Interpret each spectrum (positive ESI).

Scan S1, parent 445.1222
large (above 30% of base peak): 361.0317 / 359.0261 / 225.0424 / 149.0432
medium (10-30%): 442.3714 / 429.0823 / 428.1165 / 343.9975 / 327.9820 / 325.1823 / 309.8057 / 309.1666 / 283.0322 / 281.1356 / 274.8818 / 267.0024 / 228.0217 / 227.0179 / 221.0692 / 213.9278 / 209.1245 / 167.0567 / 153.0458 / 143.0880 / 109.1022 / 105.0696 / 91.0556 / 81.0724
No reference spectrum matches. Formula: undetermined. Low-mass fragments fit 109.1022 C8H13+, 105.0696 C8H9+. tR 8.0 min.

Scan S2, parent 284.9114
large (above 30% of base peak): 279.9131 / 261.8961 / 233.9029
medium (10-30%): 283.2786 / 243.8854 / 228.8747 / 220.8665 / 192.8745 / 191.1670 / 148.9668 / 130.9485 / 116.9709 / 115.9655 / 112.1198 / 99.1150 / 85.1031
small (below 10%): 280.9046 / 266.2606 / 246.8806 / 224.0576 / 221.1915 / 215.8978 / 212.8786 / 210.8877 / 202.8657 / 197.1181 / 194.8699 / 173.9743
Reads as inorganic or metal-containing ion. Estimated probability 0.65. tR 8.0 min.

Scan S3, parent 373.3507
large (above 30% of base peak): 331.3048 [C20H43OS+ loss of C3H6]
medium (10-30%): 332.3063 / 313.2956 / 147.0828 / 113.0782 / 95.0165 / 77.0060 [C2H5OS+] / 75.0254
small (below 10%): 357.0655 / 355.0735 / 354.3182 / 350.3247 / 349.3171 / 333.3074 / 314.2879 / 299.0578 / 285.0190 / 267.0152 / 260.0274 / 224.0655 / 211.0926 / 131.0921 / 119.0549 / 117.0745 [C6H13S+] / 113.0253 / 96.0177 / 91.0581 [C4H11S+] / 79.0206
Best ion formula, uncertain: C23H49OS+. Estimated probability 0.51. tR 7.8 min.

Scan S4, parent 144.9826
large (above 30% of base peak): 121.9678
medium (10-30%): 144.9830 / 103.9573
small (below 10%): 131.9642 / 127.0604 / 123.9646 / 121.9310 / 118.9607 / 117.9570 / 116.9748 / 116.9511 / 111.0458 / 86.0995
Reads as inorganic or metal-containing ion. Estimated probability 0.80. tR 7.8 min.

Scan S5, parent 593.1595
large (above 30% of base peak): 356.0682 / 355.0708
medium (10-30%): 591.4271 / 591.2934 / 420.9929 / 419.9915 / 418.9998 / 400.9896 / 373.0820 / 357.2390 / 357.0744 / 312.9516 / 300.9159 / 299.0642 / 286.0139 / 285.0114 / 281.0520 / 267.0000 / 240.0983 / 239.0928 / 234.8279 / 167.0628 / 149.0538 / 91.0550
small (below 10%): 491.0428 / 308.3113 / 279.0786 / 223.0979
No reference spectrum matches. Formula: undetermined. Low-mass fragments fit 91.0550 C7H7+. Often a marker: 91.0550 (benzyl or tropylium); isomers are possible. tR 8.0 min.

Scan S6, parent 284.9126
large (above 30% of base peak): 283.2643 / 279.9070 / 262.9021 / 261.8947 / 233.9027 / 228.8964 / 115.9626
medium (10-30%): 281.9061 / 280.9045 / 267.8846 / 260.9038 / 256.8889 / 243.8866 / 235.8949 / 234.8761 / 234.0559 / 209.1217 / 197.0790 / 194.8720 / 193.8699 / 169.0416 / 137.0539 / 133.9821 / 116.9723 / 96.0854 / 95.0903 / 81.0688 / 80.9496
Reads as inorganic or metal-containing ion. Estimated probability 0.65. tR 7.8 min.

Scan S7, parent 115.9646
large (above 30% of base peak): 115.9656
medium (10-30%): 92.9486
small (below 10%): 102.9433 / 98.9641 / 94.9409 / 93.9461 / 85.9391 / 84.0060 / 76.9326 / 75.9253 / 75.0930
Reads as inorganic or metal-containing ion. Estimated probability 0.80. tR 7.8 min.

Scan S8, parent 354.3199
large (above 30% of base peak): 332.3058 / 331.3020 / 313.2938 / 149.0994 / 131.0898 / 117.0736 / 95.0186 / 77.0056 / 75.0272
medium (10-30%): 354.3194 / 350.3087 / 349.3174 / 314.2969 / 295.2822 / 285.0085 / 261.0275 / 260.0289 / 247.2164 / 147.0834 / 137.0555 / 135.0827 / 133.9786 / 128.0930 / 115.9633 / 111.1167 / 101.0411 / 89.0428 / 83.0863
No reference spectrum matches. Formula: undetermined. Low-mass fragments fit 111.1167 C8H15+, 83.0863 C6H11+. tR 7.9 min.

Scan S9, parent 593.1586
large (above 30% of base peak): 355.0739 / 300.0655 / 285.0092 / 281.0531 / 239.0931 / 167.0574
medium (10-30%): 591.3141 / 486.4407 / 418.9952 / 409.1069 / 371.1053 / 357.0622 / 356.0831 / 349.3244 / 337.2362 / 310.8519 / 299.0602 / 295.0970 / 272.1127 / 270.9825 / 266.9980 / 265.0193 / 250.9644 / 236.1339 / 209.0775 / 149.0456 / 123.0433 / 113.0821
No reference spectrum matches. Formula: undetermined. Low-mass fragments fit 113.0821 C4H9N4+. tR 8.0 min.

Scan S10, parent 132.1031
large (above 30% of base peak): 86.0971 [C5H12N+ loss of CH2O2]
medium (10-30%): 132.1033 [C6H14NO2+ precursor] / 106.0146 / 97.0089 / 88.0070
small (below 10%): 128.9618 / 126.9684 / 118.9674 / 118.0248 / 117.9591 / 116.9706 / 116.0701 / 115.9650 / 114.9563 / 113.9623 / 109.0161 / 107.0133 / 99.0061 / 98.0088 / 97.9533 / 89.9513 / 89.0025 / 85.9425 / 85.0321 / 84.9957 / 83.9972 / 83.0391 / 79.9965
Tentatively Leucine, CC(C)CC(N)C(=O)O or a related isomer (C6H13NO2, [M+H]+). Estimated probability 0.50. tR 7.8 min.
Possible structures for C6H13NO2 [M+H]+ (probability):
50% Leucine, CC(C)CC(N)C(=O)O
7% Isoleucine, CCC(C)C(N)C(=O)O
43% something else

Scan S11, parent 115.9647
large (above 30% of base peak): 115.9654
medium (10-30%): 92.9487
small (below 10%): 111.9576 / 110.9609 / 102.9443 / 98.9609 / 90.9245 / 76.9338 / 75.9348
Reads as inorganic or metal-containing ion. Estimated probability 0.80. tR 7.8 min.

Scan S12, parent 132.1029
large (above 30% of base peak): 86.0962 [C5H12N+ loss of CH2O2]
medium (10-30%): 132.1035 [C6H14NO2+ precursor] / 106.0155
small (below 10%): 121.9677 / 121.0297 / 116.9714 / 115.9664 / 109.0188 / 107.0152 / 100.0145 / 98.0068 / 97.0096 / 89.0020 / 88.0069 / 87.0999 / 83.9962 / 80.9958 / 78.9993
C6H14NO2+; most likely C6H13NO2 as [M+H]+. No structure assigned. A better scan would help confirm this. Estimated probability 0.82. tR 7.9 min.
Possible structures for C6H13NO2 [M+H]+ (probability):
11% Leucine, CC(C)CC(N)C(=O)O
5% Isoleucine, CCC(C)C(N)C(=O)O
3% Norleucine, CCCCC(N)C(=O)O
81% something else

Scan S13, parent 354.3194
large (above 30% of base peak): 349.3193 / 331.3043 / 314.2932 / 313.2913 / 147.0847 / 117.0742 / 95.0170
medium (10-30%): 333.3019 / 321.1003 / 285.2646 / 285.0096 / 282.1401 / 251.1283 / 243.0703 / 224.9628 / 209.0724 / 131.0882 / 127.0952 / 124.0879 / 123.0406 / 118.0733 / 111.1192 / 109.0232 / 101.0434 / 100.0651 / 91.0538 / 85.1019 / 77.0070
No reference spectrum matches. Formula: undetermined. Low-mass fragments fit 91.0538 C7H7+, 85.1019 C6H13+. tR 7.9 min.

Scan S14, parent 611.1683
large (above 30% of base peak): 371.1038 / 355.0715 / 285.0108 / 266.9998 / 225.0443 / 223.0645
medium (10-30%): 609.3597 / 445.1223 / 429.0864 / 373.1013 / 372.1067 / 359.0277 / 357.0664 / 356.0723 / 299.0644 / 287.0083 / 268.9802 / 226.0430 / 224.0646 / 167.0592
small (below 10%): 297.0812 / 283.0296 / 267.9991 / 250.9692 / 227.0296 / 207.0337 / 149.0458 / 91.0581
Reads as siloxane background ion. Estimated probability 0.95. tR 8.0 min.

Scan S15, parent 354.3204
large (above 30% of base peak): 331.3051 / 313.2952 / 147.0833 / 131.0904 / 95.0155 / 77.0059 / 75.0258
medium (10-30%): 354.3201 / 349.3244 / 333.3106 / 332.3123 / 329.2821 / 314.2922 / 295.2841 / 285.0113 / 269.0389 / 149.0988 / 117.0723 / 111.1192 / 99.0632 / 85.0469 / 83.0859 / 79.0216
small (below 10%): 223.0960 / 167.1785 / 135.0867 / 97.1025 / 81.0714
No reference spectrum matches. Formula: undetermined. Low-mass fragments fit 83.0859 C6H11+. tR 7.9 min.

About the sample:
MS platform: maXis
Run type: blank
Title: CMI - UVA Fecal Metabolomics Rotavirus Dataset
